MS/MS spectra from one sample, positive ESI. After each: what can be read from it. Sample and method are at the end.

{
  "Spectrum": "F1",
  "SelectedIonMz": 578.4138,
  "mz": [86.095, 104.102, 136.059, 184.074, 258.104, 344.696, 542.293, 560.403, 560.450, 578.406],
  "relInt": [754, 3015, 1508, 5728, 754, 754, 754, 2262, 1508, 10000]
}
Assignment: Mass differences fit H2O to 560.403. Low-mass fragments fit 86.095 C5H12N+. Formula: undetermined. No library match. It comes off at 3.0 min.

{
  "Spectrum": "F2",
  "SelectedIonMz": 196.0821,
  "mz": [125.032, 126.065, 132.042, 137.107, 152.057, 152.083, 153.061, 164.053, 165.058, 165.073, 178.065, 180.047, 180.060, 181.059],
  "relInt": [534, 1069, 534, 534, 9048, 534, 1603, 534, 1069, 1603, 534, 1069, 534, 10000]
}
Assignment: Tentative composition C7H10N5O2+. (p = 0.58). It comes off at 3.0 min.
Structure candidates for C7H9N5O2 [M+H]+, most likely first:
2-amino-7-(2-hydroxyethyl)-1H-purin-6-one, Nc1nc2ncn(CCO)c2c(=O)[nH]1 (0.13)
2-amino-7-(methoxymethyl)-1H-purin-6-one, COCn1cnc2nc(N)[nH]c(=O)c21 (0.10)
2-amino-9-(methoxymethyl)-1H-purin-6-one, COCn1cnc2c(=O)[nH]c(N)nc21 (0.03)
other (0.74)
Peaks:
m/z 152.057 C5H6N5O+ loss of C2H4O
m/z 126.065 C5H8N3O+ loss of C2H2N2O

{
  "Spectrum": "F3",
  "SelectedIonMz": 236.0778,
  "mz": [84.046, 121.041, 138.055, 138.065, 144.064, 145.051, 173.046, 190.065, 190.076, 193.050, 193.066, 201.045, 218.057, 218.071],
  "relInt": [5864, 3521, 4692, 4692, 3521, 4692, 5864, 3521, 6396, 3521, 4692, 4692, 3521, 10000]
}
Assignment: Tentative composition C9H10N5O3+. This scan alone may not settle the call. Some main peaks are unassigned, so the spectrum may be mixed. It comes off at 3.0 min.

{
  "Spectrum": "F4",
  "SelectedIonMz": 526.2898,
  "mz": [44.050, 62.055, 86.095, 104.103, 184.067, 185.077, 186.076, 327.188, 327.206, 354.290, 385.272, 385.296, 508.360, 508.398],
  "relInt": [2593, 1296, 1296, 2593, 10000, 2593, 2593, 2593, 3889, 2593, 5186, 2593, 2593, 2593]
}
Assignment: Tentative composition C27H45NO7P+. This scan alone may not settle the call. The spectrum may be mixed. It comes off at 3.0 min.

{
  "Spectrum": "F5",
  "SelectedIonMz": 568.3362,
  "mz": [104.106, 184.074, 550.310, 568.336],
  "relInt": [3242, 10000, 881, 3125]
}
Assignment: Ion formula C28H52NNaO7P+; adduct and structure open. Another ion of the same compound would help confirm this. (p = 0.98). It comes off at 3.0 min.
Peaks:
m/z 568.336 precursor
m/z 104.106 C5H14NO+

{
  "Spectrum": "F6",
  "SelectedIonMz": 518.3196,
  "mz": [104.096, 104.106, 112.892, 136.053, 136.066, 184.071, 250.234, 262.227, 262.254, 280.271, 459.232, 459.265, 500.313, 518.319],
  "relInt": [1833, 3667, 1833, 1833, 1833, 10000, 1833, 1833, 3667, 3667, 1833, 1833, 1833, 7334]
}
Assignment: Tentative composition C26H49NO7P+. This scan alone may not settle the call. It comes off at 3.0 min.

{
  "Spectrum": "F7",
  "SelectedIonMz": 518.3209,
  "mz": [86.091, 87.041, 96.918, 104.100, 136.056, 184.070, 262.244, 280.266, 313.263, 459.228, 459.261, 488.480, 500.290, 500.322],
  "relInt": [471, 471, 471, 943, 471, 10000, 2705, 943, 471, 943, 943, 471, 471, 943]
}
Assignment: Ion formula C24H50NNaO7P+; adduct and structure open. This scan alone may not settle the call. (p = 0.98). It comes off at 3.0 min.

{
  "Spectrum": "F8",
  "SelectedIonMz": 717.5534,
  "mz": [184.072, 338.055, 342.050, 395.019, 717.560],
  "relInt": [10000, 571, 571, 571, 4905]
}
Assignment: Probably SM 34:2;O3, C39H77N2O7P, as [M+H]+. This scan alone may not settle the call. (p = 0.79). It comes off at 3.0 min.
Peaks:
m/z 717.560 precursor
m/z 184.072 C5H15NO4P+

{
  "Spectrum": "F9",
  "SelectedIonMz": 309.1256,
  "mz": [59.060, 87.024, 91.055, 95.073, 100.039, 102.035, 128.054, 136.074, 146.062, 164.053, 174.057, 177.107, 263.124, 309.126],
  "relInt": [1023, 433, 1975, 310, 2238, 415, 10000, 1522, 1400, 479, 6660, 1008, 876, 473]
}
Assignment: Likely benzylpenilloic acid, CC1(C)SC(CNC(=O)Cc2ccccc2)NC1C(=O)O (C15H20N2O3S, [M+H]+). (p = 0.77). It comes off at 3.0 min.
Structure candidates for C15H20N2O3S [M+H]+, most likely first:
benzylpenilloic acid, CC1(C)SC(CNC(=O)Cc2ccccc2)NC1C(=O)O (0.77)
other (0.23)
Peaks:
m/z 309.126 precursor
m/z 177.107 C7H17N2OS+
m/z 174.057 C7H12NO2S+ (*CC1NC(C(=O)O)C(C)(C)S1)
m/z 164.053 C9H10NS+
m/z 136.074 C8H10NO+ (*NC(=O)Cc1ccccc1)
m/z 128.054 C6H10NS+
m/z 102.035 C7H4N+
m/z 100.039 C4H6NO2+
m/z 91.055 C7H7+ benzyl/tropylium
m/z 59.060 C2H7N2+

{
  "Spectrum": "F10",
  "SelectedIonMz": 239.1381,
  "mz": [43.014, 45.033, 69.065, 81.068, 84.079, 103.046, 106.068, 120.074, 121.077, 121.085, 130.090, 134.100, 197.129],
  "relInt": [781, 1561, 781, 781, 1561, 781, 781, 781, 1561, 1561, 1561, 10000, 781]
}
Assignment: Tentative composition C12H19N2O3+. The call may need more than this one scan. Some main peaks are unassigned, so the spectrum may be mixed. It comes off at 3.0 min.

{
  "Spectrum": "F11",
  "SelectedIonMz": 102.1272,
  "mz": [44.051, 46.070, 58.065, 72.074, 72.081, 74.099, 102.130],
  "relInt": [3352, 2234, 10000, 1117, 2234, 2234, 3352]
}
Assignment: C6H16N+; most likely C6H15N as [M+H]+. No structure assigned. This scan alone may not settle the call. (p = 0.71). It comes off at 3.0 min.
Structure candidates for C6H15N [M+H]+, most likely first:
hexylamine, CCCCCCN (0.30)
Triethylamine, CCN(CC)CC (0.27)
Dipropylamine, CCCNCCC (0.05)
other (0.38)
Peaks:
m/z 72.081 C4H10N+ loss of C2H6
m/z 58.065 C3H8N+ loss of C3H8

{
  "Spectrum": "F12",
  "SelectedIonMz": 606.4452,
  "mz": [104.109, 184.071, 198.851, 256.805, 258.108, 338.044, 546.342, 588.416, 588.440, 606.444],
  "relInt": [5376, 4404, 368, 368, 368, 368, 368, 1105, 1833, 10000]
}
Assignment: Ion formula C32H65NO7P+; adduct and structure open. This scan alone may not settle the call. It comes off at 3.0 min.

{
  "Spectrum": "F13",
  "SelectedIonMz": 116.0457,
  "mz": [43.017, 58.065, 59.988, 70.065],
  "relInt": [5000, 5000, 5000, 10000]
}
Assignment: Tentative composition C3H6N3O2+. Possibly formed in the source. Some main peaks are unassigned, so the spectrum may be mixed. It comes off at 3.0 min.

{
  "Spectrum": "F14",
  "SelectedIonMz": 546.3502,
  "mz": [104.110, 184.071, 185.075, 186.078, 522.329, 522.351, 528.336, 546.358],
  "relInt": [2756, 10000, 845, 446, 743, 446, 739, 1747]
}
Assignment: Ion formula C28H53NO7P+; adduct and structure open. This scan alone may not settle the call. It comes off at 3.0 min.

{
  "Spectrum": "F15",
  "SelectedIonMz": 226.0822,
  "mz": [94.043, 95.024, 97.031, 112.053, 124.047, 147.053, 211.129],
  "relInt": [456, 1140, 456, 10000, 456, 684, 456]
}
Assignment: [M+H]+ of C9H11N3O4; best candidate, uncertain: Ancitabine, N=c1ccn2c(n1)OC1C(O)C(CO)OC12. (p = 0.58). It comes off at 3.0 min.
Structure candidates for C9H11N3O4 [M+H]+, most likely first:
Ancitabine, N=c1ccn2c(n1)OC1C(O)C(CO)OC12 (0.58)
3'-deoxy-3',4'-didehydro-cytidine, Nc1ccn(C2OC(CO)=CC2O)c(=O)n1 (0.08)
N=c1ccn2c(n1)OCC1C(O)C(O)OC12 (0.08)
N=c1ccn2c(n1)OC1C(CO)C(O)OC12 (0.07)
other (0.19)
Peaks:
m/z 95.024 C4H3N2O+

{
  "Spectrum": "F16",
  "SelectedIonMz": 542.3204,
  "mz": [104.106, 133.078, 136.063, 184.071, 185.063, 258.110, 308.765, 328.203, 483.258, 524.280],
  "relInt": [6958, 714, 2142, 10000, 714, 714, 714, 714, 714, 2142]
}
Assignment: Tentative composition C26H50NNaO7P+. Another ion of the same compound would help confirm this. (p = 0.80). It comes off at 3.0 min.
Peaks:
m/z 104.106 C5H14NO+

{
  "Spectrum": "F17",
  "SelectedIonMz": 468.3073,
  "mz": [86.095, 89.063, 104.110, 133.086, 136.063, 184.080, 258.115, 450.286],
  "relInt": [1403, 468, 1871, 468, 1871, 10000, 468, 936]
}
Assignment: Ion formula C22H47NO7P+; adduct and structure open. It comes off at 3.0 min.

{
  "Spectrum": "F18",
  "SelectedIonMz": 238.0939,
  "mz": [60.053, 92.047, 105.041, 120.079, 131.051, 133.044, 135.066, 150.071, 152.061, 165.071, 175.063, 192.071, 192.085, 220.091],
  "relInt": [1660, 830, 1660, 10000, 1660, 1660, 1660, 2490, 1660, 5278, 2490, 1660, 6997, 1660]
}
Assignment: Ion formula C9H12N5O3+; adduct and structure open. This scan alone may not settle the call. It comes off at 3.0 min.

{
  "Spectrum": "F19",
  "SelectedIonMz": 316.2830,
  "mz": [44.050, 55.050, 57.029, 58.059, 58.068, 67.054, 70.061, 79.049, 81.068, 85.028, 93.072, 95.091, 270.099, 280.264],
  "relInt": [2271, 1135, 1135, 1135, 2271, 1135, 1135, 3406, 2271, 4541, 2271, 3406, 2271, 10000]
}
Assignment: Tentative composition C18H38NO3+. It comes off at 3.0 min.

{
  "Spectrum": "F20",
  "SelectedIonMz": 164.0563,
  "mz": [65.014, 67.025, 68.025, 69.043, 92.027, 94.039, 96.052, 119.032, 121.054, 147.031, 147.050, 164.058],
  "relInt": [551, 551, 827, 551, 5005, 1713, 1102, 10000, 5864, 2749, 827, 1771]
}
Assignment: Ion formula C6H6N5O+; adduct and structure open. This scan alone may not settle the call. Some main peaks are unassigned, so the spectrum may be mixed. It comes off at 3.0 min.

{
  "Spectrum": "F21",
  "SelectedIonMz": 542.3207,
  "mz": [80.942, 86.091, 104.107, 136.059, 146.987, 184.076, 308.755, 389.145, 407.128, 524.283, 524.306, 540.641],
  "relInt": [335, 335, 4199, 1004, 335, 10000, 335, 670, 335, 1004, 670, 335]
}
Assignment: Probably LPC 20:5, C28H48NO7P, as [M+H]+. (p = 0.79). It comes off at 3.0 min.
Peaks:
m/z 184.076 C12H10NO+
m/z 136.059 C4H10NO4+
m/z 104.107 C5H14NO+

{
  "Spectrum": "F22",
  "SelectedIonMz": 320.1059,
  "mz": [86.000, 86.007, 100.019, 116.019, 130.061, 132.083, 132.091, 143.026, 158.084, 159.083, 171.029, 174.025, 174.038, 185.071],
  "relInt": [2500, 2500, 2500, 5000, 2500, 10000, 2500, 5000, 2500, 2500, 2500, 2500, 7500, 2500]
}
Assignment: C15H18N3O3S+; most likely C15H17N3O3S as [M+H]+. No structure assigned. This scan alone may not settle the call. (p = 0.80). It comes off at 3.0 min.
Structure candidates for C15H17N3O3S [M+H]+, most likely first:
O=C(O)CNC(=O)C1CSC(Cc2c[nH]c3ccccc23)N1 (in silico) (0.18)
other (0.82)
Peaks:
m/z 185.071 C11H9N2O+
m/z 174.038 C10H8NS+
m/z 130.061 C4H8N3O2+

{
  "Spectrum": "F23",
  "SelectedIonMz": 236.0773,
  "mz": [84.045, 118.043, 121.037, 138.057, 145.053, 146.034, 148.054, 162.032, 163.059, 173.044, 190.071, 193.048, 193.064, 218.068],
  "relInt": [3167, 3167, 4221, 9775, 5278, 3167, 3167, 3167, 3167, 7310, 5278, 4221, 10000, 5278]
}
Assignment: Tentative composition C9H10N5O3+. It comes off at 3.0 min.

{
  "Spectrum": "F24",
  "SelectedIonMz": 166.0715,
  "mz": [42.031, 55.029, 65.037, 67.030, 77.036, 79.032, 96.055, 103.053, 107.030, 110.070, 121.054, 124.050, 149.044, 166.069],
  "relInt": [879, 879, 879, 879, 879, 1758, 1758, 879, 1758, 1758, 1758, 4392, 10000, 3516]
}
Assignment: C6H8N5O+; most likely C6H7N5O as [M+H]+. No structure assigned. It comes off at 3.0 min.

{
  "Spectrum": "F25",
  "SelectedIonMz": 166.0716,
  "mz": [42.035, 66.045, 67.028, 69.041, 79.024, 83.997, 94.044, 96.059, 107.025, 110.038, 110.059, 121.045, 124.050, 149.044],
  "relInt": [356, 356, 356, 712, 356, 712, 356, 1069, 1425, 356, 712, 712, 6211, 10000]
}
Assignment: Tentative composition C6H8N5O+. This scan alone may not settle the call. It comes off at 3.0 min.

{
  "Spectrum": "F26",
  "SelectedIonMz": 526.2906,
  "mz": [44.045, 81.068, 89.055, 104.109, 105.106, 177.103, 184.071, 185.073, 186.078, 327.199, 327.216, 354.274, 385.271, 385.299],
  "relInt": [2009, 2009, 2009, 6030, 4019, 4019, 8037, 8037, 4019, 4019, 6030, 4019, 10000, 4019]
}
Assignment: Ion formula C27H45NO7P+; adduct and structure open. This scan alone may not settle the call. The spectrum may be mixed. It comes off at 3.0 min.

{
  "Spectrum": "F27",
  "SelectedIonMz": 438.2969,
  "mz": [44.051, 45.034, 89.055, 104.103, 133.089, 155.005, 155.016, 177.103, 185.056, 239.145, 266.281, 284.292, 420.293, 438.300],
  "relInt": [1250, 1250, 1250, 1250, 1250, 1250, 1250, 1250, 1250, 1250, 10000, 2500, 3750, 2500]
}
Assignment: Tentative composition C21H45NO6P+. It comes off at 3.0 min.

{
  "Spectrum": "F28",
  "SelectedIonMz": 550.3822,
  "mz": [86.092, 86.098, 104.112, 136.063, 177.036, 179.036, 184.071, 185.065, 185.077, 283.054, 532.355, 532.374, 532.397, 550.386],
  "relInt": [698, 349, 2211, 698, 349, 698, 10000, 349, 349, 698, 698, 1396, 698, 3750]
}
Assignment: Ion formula C28H57NO7P+; adduct and structure open. This scan alone may not settle the call. It comes off at 3.0 min.

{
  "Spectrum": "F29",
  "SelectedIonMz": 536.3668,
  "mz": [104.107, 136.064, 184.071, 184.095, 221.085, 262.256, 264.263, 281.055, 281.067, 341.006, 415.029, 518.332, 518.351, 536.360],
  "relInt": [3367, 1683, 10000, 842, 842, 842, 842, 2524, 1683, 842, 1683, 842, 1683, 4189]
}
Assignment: Ion formula C27H55NO7P+; adduct and structure open. It comes off at 3.0 min.

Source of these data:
Species: Homo sapiens
Instrument: ABI Sciex 6600 TripleTOF
Material: Cultured cells
Genotype: circLARP2 knockout
Strain: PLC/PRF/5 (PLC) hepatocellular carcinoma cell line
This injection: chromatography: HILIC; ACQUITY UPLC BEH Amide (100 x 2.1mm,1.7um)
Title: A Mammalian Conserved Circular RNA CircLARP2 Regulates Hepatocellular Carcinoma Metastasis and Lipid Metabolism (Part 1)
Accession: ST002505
